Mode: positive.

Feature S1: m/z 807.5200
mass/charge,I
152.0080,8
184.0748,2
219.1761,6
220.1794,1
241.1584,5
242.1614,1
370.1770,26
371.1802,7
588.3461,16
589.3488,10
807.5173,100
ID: Best ion formula, uncertain: C48H69N3NaO6+. The selected precursor is its M+1 isotope peak. tR 3431 s.

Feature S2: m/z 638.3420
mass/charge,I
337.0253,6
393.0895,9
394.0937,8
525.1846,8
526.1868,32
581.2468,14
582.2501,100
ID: Best ion formula, uncertain: C33H54NO7P2+. Another ion of the same compound would help confirm this. Some main peaks are unassigned, so the spectrum may be mixed. tR 3432 s.

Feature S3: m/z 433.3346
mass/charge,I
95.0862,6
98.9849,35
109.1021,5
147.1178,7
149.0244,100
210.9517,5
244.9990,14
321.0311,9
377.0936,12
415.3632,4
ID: By mass alone: 147.1178 C11H15+, 109.1021 C8H13+, 95.0862 C7H11+. tR 3440 s.

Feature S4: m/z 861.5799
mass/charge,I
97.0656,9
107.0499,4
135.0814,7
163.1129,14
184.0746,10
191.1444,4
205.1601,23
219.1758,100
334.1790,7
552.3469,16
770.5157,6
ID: By mass alone: 163.1129 C11H15O+, 135.0814 C9H11O+, 97.0656 C6H9O+. tR 3467 s.

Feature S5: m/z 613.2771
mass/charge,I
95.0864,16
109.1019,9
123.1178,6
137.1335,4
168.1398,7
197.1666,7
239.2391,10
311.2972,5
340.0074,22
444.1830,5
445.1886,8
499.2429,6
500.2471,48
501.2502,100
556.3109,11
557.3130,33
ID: By mass alone: 168.1398 C10H18NO+, 123.1178 C9H15+, 109.1019 C8H13+, 95.0864 C7H11+. tR 3485 s.

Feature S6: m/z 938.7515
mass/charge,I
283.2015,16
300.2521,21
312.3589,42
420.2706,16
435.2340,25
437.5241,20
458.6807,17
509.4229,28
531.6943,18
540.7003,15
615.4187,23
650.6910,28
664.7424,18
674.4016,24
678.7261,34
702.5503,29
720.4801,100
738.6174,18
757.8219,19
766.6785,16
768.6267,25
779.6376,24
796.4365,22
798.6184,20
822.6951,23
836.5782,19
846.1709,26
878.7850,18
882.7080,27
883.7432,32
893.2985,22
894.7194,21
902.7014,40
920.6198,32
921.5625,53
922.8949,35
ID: Best ion formula, uncertain: C58H100NO8+. Another ion of the same compound would help confirm this. tR 3489 s.

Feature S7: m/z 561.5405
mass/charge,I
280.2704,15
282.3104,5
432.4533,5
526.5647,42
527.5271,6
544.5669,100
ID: Best ion formula, uncertain: C36H69N2O2+. This scan alone may not settle the call. Some main peaks are unassigned, so the spectrum may be mixed. tR 3491 s.

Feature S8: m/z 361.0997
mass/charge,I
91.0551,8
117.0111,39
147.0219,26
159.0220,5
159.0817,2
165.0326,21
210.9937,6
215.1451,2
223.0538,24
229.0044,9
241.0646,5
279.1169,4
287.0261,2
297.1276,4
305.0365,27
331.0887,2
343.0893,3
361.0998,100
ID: Likely calcium adduct ion: CaC17H21O6+. tR 3499 s.

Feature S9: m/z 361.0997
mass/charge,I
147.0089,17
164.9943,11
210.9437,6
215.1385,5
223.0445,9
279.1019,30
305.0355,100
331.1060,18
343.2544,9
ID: Losses from the precursor: C4H8 to 305.0355. Formula candidates: C16H17N4O4S+ (score 0.51, explains 62%). The first would be C16H16N4O4S as [M+H]+. Assuming C16H17N4O4S+: fragment formulas: 305.0355 C12H9N4O4S+, 223.0445 C11H11O3S+. tR 3499 s.

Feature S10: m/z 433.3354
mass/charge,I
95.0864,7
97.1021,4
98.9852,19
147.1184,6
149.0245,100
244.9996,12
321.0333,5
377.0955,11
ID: Formula candidates: C27H45O4+ (score 0.61, explains 50%). Assuming C27H45O4+: assigned ions: 149.0245 C8H5O3+, 147.1184 C11H15+, 97.1021 C7H13+, 95.0864 C7H11+. tR 3503 s.

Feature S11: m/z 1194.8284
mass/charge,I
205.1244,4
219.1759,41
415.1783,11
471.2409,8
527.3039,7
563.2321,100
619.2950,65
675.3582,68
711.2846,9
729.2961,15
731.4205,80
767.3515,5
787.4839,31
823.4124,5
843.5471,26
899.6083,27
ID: Best ion formula, uncertain: C73H112NO12+. tR 3515 s.
Peaks:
899.6083 C56H83O9+
843.5471 C52H75O9+
787.4839 C48H67O9+
731.4205 C44H59O9+
729.2961 C41H45O12+
675.3582 C40H51O9+
471.2409 C27H35O7+
415.1783 C23H27O7+
219.1759 C15H23O+
205.1244 C13H17O2+

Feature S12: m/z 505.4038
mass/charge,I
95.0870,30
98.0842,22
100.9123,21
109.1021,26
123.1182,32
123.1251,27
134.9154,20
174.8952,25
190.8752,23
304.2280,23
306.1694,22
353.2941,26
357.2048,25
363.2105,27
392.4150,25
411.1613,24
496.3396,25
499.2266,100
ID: By mass alone: 123.1182 C9H15+, 109.1021 C8H13+, 95.0870 C7H11+. tR 3526 s.

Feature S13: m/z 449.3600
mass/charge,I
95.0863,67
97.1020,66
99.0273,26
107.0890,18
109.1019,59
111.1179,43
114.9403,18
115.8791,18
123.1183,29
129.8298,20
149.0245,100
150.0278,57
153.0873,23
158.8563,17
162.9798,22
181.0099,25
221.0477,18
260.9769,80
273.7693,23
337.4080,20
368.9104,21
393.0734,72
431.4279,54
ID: By mass alone: 123.1183 C9H15+, 111.1179 C8H15+, 109.1019 C8H13+, 97.1020 C7H13+, 95.0863 C7H11+. tR 3527 s.

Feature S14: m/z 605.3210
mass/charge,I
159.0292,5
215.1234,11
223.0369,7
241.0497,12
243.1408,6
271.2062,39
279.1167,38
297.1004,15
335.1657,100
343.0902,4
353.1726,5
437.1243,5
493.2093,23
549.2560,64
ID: Ion formula C33H51O6P2+; adduct and structure open. This scan alone may not settle the call. tR 3537 s.

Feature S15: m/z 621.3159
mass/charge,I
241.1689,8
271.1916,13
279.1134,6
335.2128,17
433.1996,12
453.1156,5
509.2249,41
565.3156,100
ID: Ion formula C33H51O7P2+; adduct and structure open. This scan alone may not settle the call. tR 3538 s.

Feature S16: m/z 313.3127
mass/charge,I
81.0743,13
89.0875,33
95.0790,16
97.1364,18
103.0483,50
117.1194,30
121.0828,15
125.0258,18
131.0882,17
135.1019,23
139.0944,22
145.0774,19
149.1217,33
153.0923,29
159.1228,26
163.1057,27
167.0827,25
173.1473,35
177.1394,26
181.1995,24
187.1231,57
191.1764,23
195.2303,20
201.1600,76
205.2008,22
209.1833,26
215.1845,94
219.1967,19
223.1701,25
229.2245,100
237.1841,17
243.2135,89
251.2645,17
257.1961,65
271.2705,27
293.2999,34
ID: Best ion formula, uncertain: C20H41O2+. Some main peaks are unassigned, so the spectrum may be mixed. tR 3542 s.

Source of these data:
Organism or sample type: Mus musculus
Mass spectrometer: LTQ Orbitrap Velos
Preparation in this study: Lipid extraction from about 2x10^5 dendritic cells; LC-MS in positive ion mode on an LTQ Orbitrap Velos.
Time: 24 h
Material: dendritic cells
Method: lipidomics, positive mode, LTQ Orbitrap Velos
Treatment: West Nile virus wild type (WNV-NY)
Study: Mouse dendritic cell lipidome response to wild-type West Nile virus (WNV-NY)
